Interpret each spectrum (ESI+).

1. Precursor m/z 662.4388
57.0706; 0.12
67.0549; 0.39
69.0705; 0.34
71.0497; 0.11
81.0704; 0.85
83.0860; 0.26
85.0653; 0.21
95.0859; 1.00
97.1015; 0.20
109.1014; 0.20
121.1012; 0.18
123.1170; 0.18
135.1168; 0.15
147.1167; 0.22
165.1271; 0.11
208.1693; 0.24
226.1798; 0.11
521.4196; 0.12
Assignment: Ion formula probably C34H65NO9P+. Retention 1007 s.
Peak formulas, by exact mass: 165.1271 C11H17O+ | 147.1167 C11H15+ | 135.1168 C10H15+ | 123.1170 C9H15+ | 121.1012 C9H13+ | 109.1014 C8H13+ | 97.1015 C7H13+ | 95.0859 C7H11+ | 85.0653 C5H9O+ | 83.0860 C6H11+ | 81.0704 C6H9+ | 71.0497 C4H7O+ | 69.0705 C5H9+ | 67.0549 C5H7+ | 57.0706 C4H9+

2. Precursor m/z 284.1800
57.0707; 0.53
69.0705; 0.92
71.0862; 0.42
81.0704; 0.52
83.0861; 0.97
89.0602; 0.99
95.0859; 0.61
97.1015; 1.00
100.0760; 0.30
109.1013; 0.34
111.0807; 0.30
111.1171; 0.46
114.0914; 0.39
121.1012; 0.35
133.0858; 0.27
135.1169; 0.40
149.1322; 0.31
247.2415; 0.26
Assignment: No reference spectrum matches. Formula: undetermined. Low-mass fragments fit 135.1169 C10H15+, 121.1012 C9H13+, 114.0914 C6H12NO+, 111.1171 C8H15+, 111.0807 C7H11O+, 109.1013 C8H13+, 100.0760 C5H10NO+, 97.1015 C7H13+, 95.0859 C7H11+, 83.0861 C6H11+, 81.0704 C6H9+, 71.0862 C5H11+, 69.0705 C5H9+. Retention 1008 s.

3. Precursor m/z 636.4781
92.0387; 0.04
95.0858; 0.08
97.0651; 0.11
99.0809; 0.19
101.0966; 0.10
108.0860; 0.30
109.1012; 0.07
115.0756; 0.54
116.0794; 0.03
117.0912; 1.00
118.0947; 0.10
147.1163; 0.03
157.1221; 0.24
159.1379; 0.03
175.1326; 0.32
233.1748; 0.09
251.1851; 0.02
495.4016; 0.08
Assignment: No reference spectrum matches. Formula: undetermined. Low-mass fragments fit 117.0912 C6H13O2+, 115.0756 C6H11O2+, 109.1012 C8H13+, 101.0966 C6H13O+, 99.0809 C6H11O+, 97.0651 C6H9O+, 95.0858 C7H11+. Retention 1010 s.

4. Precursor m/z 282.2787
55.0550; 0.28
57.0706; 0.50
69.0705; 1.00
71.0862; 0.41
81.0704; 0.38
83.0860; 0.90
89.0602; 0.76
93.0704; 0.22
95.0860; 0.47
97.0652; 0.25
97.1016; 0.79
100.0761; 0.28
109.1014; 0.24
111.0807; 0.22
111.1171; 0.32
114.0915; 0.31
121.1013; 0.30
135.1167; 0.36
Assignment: The ion is C18H36NO+. Likely class: Fatty Acyls. Retention 1009 s.
Peak formulas, by exact mass: 135.1167 C10H15+ loss of C8H21NO | 121.1013 C9H13+ loss of C9H23NO | 114.0915 C6H12NO+ loss of C12H24 | 111.1171 C8H15+ loss of C10H21NO | 111.0807 C7H11O+ loss of C11H25N | 109.1014 C8H13+ loss of C10H23NO | 100.0761 C5H10NO+ loss of C13H26 | 97.1016 C7H13+ loss of C11H23NO | 97.0652 C6H9O+ loss of C12H27N | 95.0860 C7H11+ loss of C11H25NO | 93.0704 C7H9+ loss of C11H27NO | 83.0860 C6H11+ loss of C12H25NO | 81.0704 C6H9+ | 71.0862 C5H11+ | 69.0705 C5H9+ | 57.0706 C4H9+ | 55.0550 C4H7+

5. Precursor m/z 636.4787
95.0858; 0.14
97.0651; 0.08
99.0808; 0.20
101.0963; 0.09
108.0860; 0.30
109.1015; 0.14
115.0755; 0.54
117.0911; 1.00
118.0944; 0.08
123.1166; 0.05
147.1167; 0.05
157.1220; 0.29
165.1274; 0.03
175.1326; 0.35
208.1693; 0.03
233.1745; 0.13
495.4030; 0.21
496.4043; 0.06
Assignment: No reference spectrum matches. Formula: undetermined. Low-mass fragments fit 117.0911 C6H13O2+, 115.0755 C6H11O2+, 109.1015 C8H13+, 101.0963 C6H13O+, 99.0808 C6H11O+, 97.0651 C6H9O+, 95.0858 C7H11+. Retention 987 s.

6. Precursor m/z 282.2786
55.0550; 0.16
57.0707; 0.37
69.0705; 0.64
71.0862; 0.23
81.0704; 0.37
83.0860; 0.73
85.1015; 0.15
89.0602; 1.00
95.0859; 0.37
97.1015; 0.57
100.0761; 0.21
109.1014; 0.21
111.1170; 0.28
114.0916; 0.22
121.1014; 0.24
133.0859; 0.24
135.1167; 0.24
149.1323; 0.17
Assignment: The ion is C18H36NO+. Likely class: Fatty Acyls. Retention 996 s.
Peak formulas, by exact mass: 149.1323 C11H17+ loss of C7H19NO | 135.1167 C10H15+ loss of C8H21NO | 121.1014 C9H13+ loss of C9H23NO | 114.0916 C6H12NO+ loss of C12H24 | 111.1170 C8H15+ loss of C10H21NO | 109.1014 C8H13+ loss of C10H23NO | 100.0761 C5H10NO+ loss of C13H26 | 97.1015 C7H13+ loss of C11H23NO | 95.0859 C7H11+ loss of C11H25NO | 85.1015 C6H13+ loss of C12H23NO | 83.0860 C6H11+ loss of C12H25NO | 81.0704 C6H9+ | 71.0862 C5H11+ | 69.0705 C5H9+ | 57.0707 C4H9+ | 55.0550 C4H7+

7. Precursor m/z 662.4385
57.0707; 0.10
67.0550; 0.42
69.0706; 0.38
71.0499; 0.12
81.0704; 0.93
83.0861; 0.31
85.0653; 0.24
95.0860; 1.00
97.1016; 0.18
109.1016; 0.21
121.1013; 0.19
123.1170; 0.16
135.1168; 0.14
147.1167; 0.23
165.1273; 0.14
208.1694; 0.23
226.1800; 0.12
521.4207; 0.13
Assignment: C34H65NO9P+; most likely C34H64NO9P as [M+H]+. No structure assigned. Retention 982 s.
Peak formulas, by exact mass: 521.4207 C32H57O5+ loss of C2H8NO4P | 208.1694 C13H22NO+ | 165.1273 C11H17O+ | 147.1167 C11H15+ | 135.1168 C10H15+ | 123.1170 C9H15+ | 121.1013 C9H13+ | 109.1016 C8H13+ | 97.1016 C7H13+ | 95.0860 C7H11+ | 85.0653 C5H9O+ | 83.0861 C6H11+ | 81.0704 C6H9+ | 71.0499 C4H7O+ | 69.0706 C5H9+ | 67.0550 C5H7+ | 57.0707 C4H9+

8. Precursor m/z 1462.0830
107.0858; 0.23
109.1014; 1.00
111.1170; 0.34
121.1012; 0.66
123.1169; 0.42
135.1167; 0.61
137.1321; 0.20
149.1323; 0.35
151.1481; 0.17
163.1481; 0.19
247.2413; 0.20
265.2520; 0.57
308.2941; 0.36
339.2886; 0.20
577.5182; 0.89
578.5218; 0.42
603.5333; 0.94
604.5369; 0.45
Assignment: Tentatively the lipid PC 31:0 (C39H78NO8P, [2M+Na]+). This ion alone may not settle the call. Retention 997 s.
Peak formulas, by exact mass: 339.2886 C19H40NaO3+ | 308.2941 C18H39NNaO+ | 265.2520 C16H34NaO+ | 163.1481 C12H19+ | 151.1481 C11H19+ | 149.1323 C11H17+ | 137.1321 C10H17+ | 135.1167 C10H15+ | 123.1169 C9H15+ | 121.1012 C9H13+ | 111.1170 C8H15+ | 109.1014 C8H13+ | 107.0858 C8H11+

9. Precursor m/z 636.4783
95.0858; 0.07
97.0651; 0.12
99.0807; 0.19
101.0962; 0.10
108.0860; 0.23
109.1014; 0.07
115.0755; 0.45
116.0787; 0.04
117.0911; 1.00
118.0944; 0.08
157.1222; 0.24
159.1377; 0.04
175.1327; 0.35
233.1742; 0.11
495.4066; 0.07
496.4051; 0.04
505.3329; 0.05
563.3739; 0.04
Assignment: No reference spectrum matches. Formula: undetermined. Low-mass fragments fit 117.0911 C6H13O2+, 115.0755 C6H11O2+, 109.1014 C8H13+, 101.0962 C6H13O+, 99.0807 C6H11O+, 97.0651 C6H9O+, 95.0858 C7H11+. Retention 1008 s.

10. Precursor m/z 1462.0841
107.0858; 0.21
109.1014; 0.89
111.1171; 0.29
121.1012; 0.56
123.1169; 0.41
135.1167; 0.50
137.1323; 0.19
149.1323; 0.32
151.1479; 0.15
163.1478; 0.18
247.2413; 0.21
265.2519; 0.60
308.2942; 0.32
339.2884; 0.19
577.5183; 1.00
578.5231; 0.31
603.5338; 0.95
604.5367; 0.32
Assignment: Ion formula probably C78H156N2NaO16P2+. This ion alone may not settle the call. Retention 991 s.
Peak formulas, by exact mass: 339.2884 C19H40NaO3+ | 308.2942 C18H39NNaO+ | 265.2519 C16H34NaO+ | 163.1478 C12H19+ | 151.1479 C11H19+ | 149.1323 C11H17+ | 137.1323 C10H17+ | 135.1167 C10H15+ | 123.1169 C9H15+ | 121.1012 C9H13+ | 111.1171 C8H15+ | 109.1014 C8H13+ | 107.0858 C8H11+

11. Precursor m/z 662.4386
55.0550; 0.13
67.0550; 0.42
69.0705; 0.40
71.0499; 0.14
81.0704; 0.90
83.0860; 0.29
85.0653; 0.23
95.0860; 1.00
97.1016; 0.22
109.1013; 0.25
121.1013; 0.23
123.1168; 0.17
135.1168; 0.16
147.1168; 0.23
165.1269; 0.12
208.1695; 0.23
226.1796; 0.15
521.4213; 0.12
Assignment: C34H65NO9P+; most likely C34H64NO9P as [M+H]+. No structure assigned. Retention 989 s.
Peak formulas, by exact mass: 521.4213 C32H57O5+ loss of C2H8NO4P | 208.1695 C13H22NO+ | 147.1168 C11H15+ | 135.1168 C10H15+ | 123.1168 C9H15+ | 121.1013 C9H13+ | 109.1013 C8H13+ | 97.1016 C7H13+ | 95.0860 C7H11+ | 85.0653 C5H9O+ | 83.0860 C6H11+ | 81.0704 C6H9+ | 71.0499 C4H7O+ | 69.0705 C5H9+ | 67.0550 C5H7+ | 55.0550 C4H7+

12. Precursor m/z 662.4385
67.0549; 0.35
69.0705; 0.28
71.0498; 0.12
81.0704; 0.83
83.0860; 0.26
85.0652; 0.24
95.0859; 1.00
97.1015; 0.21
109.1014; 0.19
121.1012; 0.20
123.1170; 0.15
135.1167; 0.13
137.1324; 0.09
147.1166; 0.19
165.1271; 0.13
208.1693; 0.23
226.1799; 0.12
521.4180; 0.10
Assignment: Ion formula probably C34H65NO9P+. Retention 1001 s.
Peak formulas, by exact mass: 165.1271 C11H17O+ | 147.1166 C11H15+ | 137.1324 C10H17+ | 135.1167 C10H15+ | 123.1170 C9H15+ | 121.1012 C9H13+ | 109.1014 C8H13+ | 97.1015 C7H13+ | 95.0859 C7H11+ | 85.0652 C5H9O+ | 83.0860 C6H11+ | 81.0704 C6H9+ | 71.0498 C4H7O+ | 69.0705 C5H9+ | 67.0549 C5H7+

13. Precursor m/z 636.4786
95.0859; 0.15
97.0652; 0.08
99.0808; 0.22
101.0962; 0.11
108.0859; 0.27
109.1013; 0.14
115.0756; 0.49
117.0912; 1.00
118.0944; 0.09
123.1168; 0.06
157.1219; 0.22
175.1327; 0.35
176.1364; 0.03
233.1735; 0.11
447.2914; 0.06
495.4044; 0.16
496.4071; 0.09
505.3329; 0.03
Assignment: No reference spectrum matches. Formula: undetermined. Low-mass fragments fit 123.1168 C9H15+, 117.0912 C6H13O2+, 115.0756 C6H11O2+, 109.1013 C8H13+, 101.0962 C6H13O+, 99.0808 C6H11O+, 97.0652 C6H9O+, 95.0859 C7H11+. Retention 985 s.

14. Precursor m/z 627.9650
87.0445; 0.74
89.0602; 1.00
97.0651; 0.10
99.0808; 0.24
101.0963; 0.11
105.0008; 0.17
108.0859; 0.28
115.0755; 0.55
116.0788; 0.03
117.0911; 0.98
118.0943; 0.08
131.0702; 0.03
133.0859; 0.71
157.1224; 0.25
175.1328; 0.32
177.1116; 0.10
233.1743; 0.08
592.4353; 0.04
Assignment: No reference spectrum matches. Formula: undetermined. Low-mass fragments fit 117.0911 C6H13O2+, 115.0755 C6H11O2+, 101.0963 C6H13O+, 99.0808 C6H11O+, 97.0651 C6H9O+, 89.0602 C4H9O2+, 87.0445 C4H7O2+. Commonly read as 89.0602 (polyethylene glycol unit), though other structures fit. Retention 1011 s.

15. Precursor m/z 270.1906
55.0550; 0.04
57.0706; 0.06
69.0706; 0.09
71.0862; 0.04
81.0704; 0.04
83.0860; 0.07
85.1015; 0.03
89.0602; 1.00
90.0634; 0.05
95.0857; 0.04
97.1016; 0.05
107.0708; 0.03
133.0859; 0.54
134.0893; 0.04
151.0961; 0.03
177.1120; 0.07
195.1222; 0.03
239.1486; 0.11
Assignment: [M+NH4]+ of C11H24O6; a weak lead is 2,5,8,11,14-Pentaoxahexadecan-16-ol, COCCOCCOCCOCCOCCO or something close to it. Likely class: Organooxygen compounds. Retention 1002 s.
Chance of each structure for C11H24O6 [M+NH4]+: 2,5,8,11,14-Pentaoxahexadecan-16-ol, COCCOCCOCCOCCOCCO: 0.41 | other: 0.59
Peak formulas, by exact mass: 177.1120 C8H17O4+ loss of C3H11NO2 | 133.0859 C6H13O3+ loss of C5H15NO3 | 97.1016 C7H13+ loss of C4H15NO6 | 89.0602 C4H9O2+ loss of C7H19NO4 | 83.0860 C6H11+ loss of C5H17NO6 | 71.0862 C5H11+ loss of C6H17NO6 | 69.0706 C5H9+ | 57.0706 C4H9+

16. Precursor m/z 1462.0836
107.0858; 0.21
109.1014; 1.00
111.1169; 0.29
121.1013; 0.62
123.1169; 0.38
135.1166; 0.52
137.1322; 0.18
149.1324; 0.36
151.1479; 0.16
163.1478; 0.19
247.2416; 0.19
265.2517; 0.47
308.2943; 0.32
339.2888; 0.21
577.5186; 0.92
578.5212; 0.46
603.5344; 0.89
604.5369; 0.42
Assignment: Tentatively the lipid PC 31:0 (C39H78NO8P, [2M+Na]+). This ion alone may not settle the call. Retention 985 s.
Peak formulas, by exact mass: 339.2888 C19H40NaO3+ | 308.2943 C18H39NNaO+ | 265.2517 C16H34NaO+ | 163.1478 C12H19+ | 151.1479 C11H19+ | 149.1324 C11H17+ | 137.1322 C10H17+ | 135.1166 C10H15+ | 123.1169 C9H15+ | 121.1013 C9H13+ | 111.1169 C8H15+ | 109.1014 C8H13+ | 107.0858 C8H11+

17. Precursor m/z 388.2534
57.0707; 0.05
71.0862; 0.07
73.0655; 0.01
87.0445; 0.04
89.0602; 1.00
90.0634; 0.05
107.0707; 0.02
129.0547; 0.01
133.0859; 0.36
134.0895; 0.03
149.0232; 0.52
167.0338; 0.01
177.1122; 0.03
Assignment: [M+NH4]+ of C16H34O9; probably Octaethylene glycol, OCCOCCOCCOCCOCCOCCOCCOCCO or a near isomer. Retention 983 s.
Chance of each structure for C16H34O9 [M+NH4]+: Octaethylene glycol, OCCOCCOCCOCCOCCOCCOCCOCCO: 0.34 | other: 0.66
Peak formulas, by exact mass: 149.0232 C8H5O3+ | 133.0859 C6H13O3+ | 89.0602 C4H9O2+ | 71.0862 C5H11+ | 57.0707 C4H9+

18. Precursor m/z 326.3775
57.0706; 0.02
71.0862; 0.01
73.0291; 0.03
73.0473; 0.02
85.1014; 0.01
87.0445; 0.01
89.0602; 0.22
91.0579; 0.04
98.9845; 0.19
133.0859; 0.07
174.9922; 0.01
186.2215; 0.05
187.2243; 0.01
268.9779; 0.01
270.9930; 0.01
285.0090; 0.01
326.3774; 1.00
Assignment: Ion formula probably C22H48N+. The call may need more than this one scan. Retention 990 s.

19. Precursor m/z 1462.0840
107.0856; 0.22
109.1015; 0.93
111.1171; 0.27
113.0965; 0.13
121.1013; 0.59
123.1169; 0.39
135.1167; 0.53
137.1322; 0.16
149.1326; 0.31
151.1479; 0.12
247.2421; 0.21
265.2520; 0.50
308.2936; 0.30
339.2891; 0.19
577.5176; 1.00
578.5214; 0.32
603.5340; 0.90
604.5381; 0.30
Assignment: Ion formula probably C78H156N2NaO16P2+. This ion alone may not settle the call. Retention 1004 s.
Peak formulas, by exact mass: 339.2891 C19H40NaO3+ | 308.2936 C18H39NNaO+ | 265.2520 C16H34NaO+ | 247.2421 C18H31+ | 151.1479 C11H19+ | 149.1326 C11H17+ | 137.1322 C10H17+ | 135.1167 C10H15+ | 123.1169 C9H15+ | 121.1013 C9H13+ | 113.0965 C7H13O+ | 111.1171 C8H15+ | 109.1015 C8H13+ | 107.0856 C8H11+

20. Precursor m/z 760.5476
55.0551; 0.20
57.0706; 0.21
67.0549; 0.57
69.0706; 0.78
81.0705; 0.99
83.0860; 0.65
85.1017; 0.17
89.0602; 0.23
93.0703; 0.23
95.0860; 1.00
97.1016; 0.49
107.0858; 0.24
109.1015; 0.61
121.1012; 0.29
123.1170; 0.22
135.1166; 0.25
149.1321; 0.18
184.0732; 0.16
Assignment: Likely the lipid PE 36:2;O (C41H78NO9P, [M+H]+). Retention 993 s.
Peak formulas, by exact mass: 184.0732 C5H15NO4P+ | 149.1321 C11H17+ | 135.1166 C10H15+ | 123.1170 C9H15+ | 121.1012 C9H13+ | 109.1015 C8H13+ | 107.0858 C8H11+ | 97.1016 C7H13+ | 95.0860 C7H11+ | 93.0703 C7H9+ | 85.1017 C6H13+ | 83.0860 C6H11+ | 81.0705 C6H9+ | 69.0706 C5H9+ | 67.0549 C5H7+ | 57.0706 C4H9+ | 55.0551 C4H7+

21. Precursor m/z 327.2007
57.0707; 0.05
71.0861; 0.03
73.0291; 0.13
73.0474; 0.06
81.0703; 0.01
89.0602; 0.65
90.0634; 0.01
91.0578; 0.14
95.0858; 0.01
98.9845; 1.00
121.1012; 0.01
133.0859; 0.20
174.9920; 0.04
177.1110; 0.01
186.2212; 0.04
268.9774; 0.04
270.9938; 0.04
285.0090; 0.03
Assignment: The ion is C14H31O8+. Retention 1002 s.

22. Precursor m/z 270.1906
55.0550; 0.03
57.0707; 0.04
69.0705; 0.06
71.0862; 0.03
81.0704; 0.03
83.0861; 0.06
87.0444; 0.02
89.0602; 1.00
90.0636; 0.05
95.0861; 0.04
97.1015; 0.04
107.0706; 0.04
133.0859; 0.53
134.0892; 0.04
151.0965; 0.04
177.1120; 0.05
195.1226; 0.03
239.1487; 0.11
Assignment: [M+NH4]+ of C11H24O6; a weak lead is 2,5,8,11,14-Pentaoxahexadecan-16-ol, COCCOCCOCCOCCOCCO or something close to it. Likely class: Organooxygen compounds. Retention 991 s.
Chance of each structure for C11H24O6 [M+NH4]+: 2,5,8,11,14-Pentaoxahexadecan-16-ol, COCCOCCOCCOCCOCCO: 0.41 | other: 0.59
Peak formulas, by exact mass: 177.1120 C8H17O4+ loss of C3H11NO2 | 133.0859 C6H13O3+ loss of C5H15NO3 | 97.1015 C7H13+ loss of C4H15NO6 | 89.0602 C4H9O2+ loss of C7H19NO4 | 83.0861 C6H11+ loss of C5H17NO6 | 69.0705 C5H9+ | 57.0707 C4H9+

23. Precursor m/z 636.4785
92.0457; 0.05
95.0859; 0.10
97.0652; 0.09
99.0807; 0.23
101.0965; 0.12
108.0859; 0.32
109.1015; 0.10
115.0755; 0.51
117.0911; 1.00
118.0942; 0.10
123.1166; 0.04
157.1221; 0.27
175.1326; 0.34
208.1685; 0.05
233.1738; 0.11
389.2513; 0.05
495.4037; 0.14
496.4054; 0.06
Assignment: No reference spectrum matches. Formula: undetermined. Low-mass fragments fit 117.0911 C6H13O2+, 115.0755 C6H11O2+, 109.1015 C8H13+, 101.0965 C6H13O+, 99.0807 C6H11O+, 97.0652 C6H9O+, 95.0859 C7H11+. Retention 997 s.

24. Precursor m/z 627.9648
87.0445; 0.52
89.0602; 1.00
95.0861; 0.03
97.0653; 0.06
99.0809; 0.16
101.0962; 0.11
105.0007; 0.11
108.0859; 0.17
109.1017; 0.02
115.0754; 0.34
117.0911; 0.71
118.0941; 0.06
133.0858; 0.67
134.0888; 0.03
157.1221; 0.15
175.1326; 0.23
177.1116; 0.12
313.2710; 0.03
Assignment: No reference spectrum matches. Formula: undetermined. Low-mass fragments fit 117.0911 C6H13O2+, 115.0754 C6H11O2+, 101.0962 C6H13O+, 99.0809 C6H11O+, 97.0653 C6H9O+, 89.0602 C4H9O2+, 87.0445 C4H7O2+. Commonly read as 89.0602 (polyethylene glycol unit), though other structures fit. Retention 998 s.

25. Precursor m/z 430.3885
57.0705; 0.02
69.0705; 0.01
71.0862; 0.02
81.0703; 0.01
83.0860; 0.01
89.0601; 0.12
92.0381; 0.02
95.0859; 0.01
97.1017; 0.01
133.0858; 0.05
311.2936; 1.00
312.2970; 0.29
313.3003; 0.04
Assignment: The ion is C25H52NO4+. Retention 1010 s.

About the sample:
Organism or sample type: Theonella swinhoei
Acquired on: Q Exactive
Preparation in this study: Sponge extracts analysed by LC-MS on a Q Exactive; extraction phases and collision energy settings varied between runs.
Data set: Theonella swinhoei (white chemotype)
MassIVE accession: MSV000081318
